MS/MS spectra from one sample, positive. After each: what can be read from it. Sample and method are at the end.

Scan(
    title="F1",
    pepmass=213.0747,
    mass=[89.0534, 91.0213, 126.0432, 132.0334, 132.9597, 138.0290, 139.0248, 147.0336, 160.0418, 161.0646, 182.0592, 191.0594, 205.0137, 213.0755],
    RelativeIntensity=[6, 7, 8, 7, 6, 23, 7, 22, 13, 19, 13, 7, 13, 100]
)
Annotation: Low-mass fragments fit 138.0290 C5H4N3O2+. Retention time: 2.6 min.

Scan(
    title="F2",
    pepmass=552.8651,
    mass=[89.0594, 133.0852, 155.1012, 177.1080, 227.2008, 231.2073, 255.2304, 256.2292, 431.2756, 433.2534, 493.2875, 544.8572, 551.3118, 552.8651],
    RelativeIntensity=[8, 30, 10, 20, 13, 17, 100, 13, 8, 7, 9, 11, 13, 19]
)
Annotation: Low-mass fragments fit 89.0594 C4H9O2+. Retention time: 6.8 min.

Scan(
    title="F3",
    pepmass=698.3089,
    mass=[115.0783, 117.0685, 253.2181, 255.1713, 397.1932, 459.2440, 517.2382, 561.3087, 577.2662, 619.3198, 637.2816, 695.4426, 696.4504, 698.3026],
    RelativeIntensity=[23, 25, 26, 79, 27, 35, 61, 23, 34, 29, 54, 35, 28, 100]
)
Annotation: Unassigned. Retention time: 5.3 min.

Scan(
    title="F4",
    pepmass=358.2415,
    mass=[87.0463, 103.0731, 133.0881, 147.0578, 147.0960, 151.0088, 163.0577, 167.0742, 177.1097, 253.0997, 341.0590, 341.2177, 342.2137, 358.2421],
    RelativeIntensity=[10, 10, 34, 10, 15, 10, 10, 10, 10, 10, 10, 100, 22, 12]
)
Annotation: Unassigned. Retention time: 2.8 min.

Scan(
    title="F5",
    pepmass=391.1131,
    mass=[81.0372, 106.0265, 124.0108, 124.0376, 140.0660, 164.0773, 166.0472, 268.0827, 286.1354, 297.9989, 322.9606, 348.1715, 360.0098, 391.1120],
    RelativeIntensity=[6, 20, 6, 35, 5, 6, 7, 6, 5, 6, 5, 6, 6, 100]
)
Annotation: Tentative composition C18H19N2O8+. Retention time: 2.0 min.

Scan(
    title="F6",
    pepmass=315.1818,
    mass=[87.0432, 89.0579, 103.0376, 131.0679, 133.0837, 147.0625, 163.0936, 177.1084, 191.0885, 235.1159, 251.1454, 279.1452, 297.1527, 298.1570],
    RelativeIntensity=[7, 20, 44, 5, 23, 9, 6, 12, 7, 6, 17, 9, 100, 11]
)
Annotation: Reads as magnesium adduct ion (MgC15H31O3S+). Retention time: 2.3 min.

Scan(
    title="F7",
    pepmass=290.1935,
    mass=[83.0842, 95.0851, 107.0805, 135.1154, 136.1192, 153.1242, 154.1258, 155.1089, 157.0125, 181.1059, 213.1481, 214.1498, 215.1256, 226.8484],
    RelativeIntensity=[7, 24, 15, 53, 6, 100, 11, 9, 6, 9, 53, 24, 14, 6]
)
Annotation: Low-mass fragments fit 95.0851 C7H11+. Retention time: 4.4 min.

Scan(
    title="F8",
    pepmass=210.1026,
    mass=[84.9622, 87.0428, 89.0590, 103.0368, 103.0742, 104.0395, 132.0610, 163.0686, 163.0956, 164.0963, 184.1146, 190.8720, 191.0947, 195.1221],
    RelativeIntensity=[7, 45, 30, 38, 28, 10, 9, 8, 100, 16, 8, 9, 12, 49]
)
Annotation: Unassigned. Retention time: 1.6 min.

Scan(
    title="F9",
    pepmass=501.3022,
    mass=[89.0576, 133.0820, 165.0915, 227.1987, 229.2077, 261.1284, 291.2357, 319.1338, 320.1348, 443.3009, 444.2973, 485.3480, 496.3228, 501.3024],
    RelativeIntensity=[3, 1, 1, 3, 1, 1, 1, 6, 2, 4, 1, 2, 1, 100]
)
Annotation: Tentative composition C24H46NaO9+. Retention time: 6.4 min.

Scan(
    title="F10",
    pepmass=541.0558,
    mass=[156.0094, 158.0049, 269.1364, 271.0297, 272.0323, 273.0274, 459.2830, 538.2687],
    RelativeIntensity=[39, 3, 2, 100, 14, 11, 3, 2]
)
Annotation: The ion at 271.0297 would be the monomer if this is a proton-bound dimer. Formula candidates: C16H23NaO17P+ 0.11. Retention time: 2.6 min.

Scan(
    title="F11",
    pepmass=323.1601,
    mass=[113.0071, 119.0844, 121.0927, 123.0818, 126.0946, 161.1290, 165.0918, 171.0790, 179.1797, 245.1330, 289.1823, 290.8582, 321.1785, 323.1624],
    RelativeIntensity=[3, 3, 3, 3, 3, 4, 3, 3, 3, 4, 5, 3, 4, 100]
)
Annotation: Tentative composition C19H24NaO3+. This ion alone may not settle the call. Retention time: 3.8 min.

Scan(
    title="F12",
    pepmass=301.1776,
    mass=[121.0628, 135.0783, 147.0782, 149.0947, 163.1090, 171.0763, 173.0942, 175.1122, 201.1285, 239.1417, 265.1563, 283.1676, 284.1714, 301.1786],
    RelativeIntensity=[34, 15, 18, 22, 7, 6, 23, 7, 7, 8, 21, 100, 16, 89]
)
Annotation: Composition C19H25O3+; not identified further. A better scan would help confirm this. Retention time: 3.8 min.

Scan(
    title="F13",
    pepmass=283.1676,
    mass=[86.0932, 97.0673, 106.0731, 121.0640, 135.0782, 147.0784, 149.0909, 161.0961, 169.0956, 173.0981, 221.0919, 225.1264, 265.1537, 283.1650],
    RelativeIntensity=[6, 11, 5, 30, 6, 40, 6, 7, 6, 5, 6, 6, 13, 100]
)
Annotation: Low-mass fragments fit 149.0909 C5H13N2O3+. Retention time: 3.7 min.

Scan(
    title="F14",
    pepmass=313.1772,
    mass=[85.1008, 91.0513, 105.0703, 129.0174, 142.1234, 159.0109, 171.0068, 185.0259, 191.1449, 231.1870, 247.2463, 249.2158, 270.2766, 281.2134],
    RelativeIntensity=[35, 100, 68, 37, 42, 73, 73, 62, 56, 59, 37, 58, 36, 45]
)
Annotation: Low-mass fragments fit 142.1234 C8H16NO+, 105.0703 C8H9+, 85.1008 C6H13+. Retention time: 5.4 min.

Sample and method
Sample origin: Homo sapiens
MS platform: maXis
Study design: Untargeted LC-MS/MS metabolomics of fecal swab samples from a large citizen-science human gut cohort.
Clinical group: healthy
Material: feces
Extract: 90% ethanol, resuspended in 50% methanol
Project: AmericanGut3K dataset
